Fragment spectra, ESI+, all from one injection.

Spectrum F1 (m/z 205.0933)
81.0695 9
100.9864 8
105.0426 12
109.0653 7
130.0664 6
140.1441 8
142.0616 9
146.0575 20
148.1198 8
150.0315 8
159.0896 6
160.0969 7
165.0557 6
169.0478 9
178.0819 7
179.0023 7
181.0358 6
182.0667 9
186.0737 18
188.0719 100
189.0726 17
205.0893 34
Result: Low-mass fragments fit 160.0969 C7H14NO3+, 81.0695 C6H9+. Eluted at 0.9 min.

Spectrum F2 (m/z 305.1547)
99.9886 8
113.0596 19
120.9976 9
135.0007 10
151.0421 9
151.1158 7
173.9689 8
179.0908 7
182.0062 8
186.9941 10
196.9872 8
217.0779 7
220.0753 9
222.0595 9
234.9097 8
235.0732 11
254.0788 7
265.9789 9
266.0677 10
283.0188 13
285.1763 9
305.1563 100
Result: Low-mass fragments fit 113.0596 C6H9O2+. Eluted at 1.5 min.

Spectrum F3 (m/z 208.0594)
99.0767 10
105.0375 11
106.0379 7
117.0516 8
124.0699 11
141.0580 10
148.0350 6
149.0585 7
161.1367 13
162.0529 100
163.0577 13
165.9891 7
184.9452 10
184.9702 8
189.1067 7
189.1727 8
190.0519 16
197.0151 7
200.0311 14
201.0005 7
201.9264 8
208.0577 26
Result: The ion is C10H10NO4+. A better scan would help confirm this. Eluted at 1.5 min.

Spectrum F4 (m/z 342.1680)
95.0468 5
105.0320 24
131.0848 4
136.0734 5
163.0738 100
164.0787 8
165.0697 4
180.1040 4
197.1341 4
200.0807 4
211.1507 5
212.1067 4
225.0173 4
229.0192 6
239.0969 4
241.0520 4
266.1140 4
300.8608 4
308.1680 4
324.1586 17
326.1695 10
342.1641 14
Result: Tentative composition C20H24NO4+. A better scan would help confirm this. Estimated probability 0.83. Eluted at 1.8 min.
Fragment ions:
  m/z 131.0848 C10H11+
  m/z 163.0738 C10H11O2+
  m/z 165.0697 C13H9+
  m/z 324.1586 C20H22NO3+ (H2O lost)

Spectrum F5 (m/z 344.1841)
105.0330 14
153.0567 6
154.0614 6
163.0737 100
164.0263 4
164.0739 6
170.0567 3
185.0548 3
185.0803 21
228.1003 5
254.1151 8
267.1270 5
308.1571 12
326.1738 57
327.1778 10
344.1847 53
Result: The ion is C20H26NO4+. A better scan would help confirm this. Estimated probability 0.95. Eluted at 1.9 min.
Fragment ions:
  m/z 105.0330 C7H5O+
  m/z 163.0737 C10H11O2+
  m/z 185.0803 C9H13O4+
  m/z 228.1003 C14H14NO2+
  m/z 326.1738 C20H24NO3+ (H2O lost)
  m/z 344.1847 precursor

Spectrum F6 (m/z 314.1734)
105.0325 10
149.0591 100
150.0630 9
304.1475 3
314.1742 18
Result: The ion is C19H24NO3+. A better scan would help confirm this. Estimated probability 0.91. Eluted at 2.5 min.
Fragment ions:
  m/z 105.0325 C7H5O+
  m/z 149.0591 C9H9O2+
  m/z 314.1742 precursor

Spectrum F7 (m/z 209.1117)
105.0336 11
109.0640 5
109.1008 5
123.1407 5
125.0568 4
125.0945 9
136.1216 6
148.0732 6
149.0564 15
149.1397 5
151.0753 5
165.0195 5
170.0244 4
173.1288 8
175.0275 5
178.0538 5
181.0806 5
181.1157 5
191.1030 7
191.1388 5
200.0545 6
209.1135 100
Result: Neutral losses: CO to 181.1157, C2H4 to 181.0806. Low-mass fragments fit 109.1008 C8H13+. Eluted at 2.5 min.

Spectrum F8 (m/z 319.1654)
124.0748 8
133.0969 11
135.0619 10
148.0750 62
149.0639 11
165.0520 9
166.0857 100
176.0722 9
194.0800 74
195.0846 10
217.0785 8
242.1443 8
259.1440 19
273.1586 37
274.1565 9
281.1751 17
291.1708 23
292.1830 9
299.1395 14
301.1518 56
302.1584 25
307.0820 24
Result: Ion C17H23N2O4+, likely [M+H]+ of C17H22N2O4; structure open. Estimated probability 0.89. Eluted at 3.2 min.
Fragment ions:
  m/z 124.0748 C7H10NO+
  m/z 133.0969 C5H13N2O2+
  m/z 148.0750 C9H10NO+
  m/z 166.0857 C9H12NO2+
  m/z 194.0800 C10H12NO3+
  m/z 259.1440 C15H19N2O2+ (C2H4O2 lost)
  m/z 273.1586 C16H21N2O2+ (CH2O2 lost)

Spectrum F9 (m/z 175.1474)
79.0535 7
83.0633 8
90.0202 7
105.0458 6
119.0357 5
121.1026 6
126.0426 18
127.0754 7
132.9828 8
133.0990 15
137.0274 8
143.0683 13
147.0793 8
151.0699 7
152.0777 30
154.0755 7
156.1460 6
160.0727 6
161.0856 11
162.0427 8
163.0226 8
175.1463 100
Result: Tentative composition C13H19+. Another ion of the same compound would help confirm this. Eluted at 3.7 min.

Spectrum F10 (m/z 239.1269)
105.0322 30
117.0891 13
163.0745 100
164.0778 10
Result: Ion C13H19O4+, likely [M+H]+ of C13H18O4; structure open. A better scan would help confirm this. Estimated probability 0.79. Eluted at 4.0 min.
Fragment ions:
  m/z 105.0322 C7H5O+
  m/z 163.0745 C10H11O2+ (C3H8O2 lost)
Candidates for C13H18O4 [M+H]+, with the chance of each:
  1-(2-hydroxypropoxy)propan-2-yl benzoate, CC(O)COCC(C)OC(=O)c1ccccc1: 0.14
  1-(1-hydroxypropan-2-yloxy)propan-2-yl benzoate, CC(CO)OCC(C)OC(=O)c1ccccc1: 0.07
  2-(2-hydroxypropoxy)propyl benzoate, CC(O)COC(C)COC(=O)c1ccccc1: 0.06
  3-(3-hydroxypropoxy)propyl benzoate, O=C(OCCCOCCCO)c1ccccc1: 0.04
  2-(1-hydroxypropan-2-yloxy)propyl benzoate, CC(CO)OC(C)COC(=O)c1ccccc1: 0.03
  not listed: 0.66

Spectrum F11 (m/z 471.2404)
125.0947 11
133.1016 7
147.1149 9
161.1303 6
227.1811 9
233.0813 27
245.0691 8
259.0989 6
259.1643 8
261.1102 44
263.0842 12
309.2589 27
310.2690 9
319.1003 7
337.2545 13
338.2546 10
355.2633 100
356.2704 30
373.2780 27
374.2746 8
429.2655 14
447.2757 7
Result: Ion C24H39O7S+, likely [M+H]+ of C24H38O7S; structure open. Class: Steroids and steroid derivatives. Estimated probability 0.77. Eluted at 4.2 min.
Fragment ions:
  m/z 125.0947 C8H13O+
  m/z 227.1811 C14H27S+
  m/z 259.0989 C12H19O4S+
  m/z 261.1102 C15H17O4+
  m/z 309.2589 C20H37S+
  m/z 337.2545 C21H37OS+
  m/z 355.2633 C21H39O2S+

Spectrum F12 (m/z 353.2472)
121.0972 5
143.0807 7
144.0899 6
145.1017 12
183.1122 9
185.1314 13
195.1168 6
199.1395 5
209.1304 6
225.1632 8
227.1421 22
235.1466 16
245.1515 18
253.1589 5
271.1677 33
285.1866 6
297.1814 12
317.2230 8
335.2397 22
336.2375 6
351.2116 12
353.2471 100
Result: The ion is C24H33O2+. Possibly formed in the source. Eluted at 4.2 min.

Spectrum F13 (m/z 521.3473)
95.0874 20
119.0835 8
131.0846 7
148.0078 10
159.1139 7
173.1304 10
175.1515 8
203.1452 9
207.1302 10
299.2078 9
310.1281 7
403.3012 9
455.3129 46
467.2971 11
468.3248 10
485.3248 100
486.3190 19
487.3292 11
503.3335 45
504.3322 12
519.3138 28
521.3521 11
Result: Ion C30H49O7+, likely [M+H]+ of C30H48O7; structure open. Estimated probability 0.78. Eluted at 4.3 min.
Fragment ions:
  m/z 131.0846 C10H11+
  m/z 455.3129 C29H43O4+ (CH6O3 lost)
  m/z 467.2971 C26H43O7+ (C4H6 lost)
  m/z 485.3248 C30H45O5+ (2 H2O lost)
  m/z 503.3335 C30H47O6+ (H2O lost)
Candidates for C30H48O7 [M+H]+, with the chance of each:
  Platicodigenin, CC1(C)CCC2(C(=O)O)C(O)CC3(C)C(=CCC4C5(C)CC(O)C(O)C(CO)(CO)C5CCC43C)C2C1: 0.14
  CC1(C)CCC2(C(=O)O)CCC3(C)C(=CCC4C5(C)CC(O)C(O)C(CO)(CO)C5CCC43C)C2C1O: 0.14
  not listed: 0.72

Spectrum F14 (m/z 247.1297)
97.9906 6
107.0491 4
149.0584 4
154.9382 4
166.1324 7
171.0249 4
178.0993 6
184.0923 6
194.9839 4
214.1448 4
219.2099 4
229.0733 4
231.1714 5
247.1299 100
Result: Tentative composition C13H20NaO3+. A better scan would help confirm this. Eluted at 4.3 min.

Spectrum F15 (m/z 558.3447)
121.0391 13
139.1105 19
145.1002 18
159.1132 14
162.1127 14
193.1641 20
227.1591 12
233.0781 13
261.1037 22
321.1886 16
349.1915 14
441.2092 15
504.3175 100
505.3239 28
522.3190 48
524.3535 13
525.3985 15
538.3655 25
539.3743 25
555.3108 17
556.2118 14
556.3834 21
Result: Tentative composition C29H52NO7S+. Eluted at 4.4 min.

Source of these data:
Source: Homo sapiens
Acquired on: maXis
Preparation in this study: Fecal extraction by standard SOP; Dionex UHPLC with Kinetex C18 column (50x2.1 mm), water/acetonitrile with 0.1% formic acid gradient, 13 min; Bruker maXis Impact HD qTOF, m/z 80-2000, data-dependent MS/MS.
Sample: material: feces
Data set: Danone fermentation study
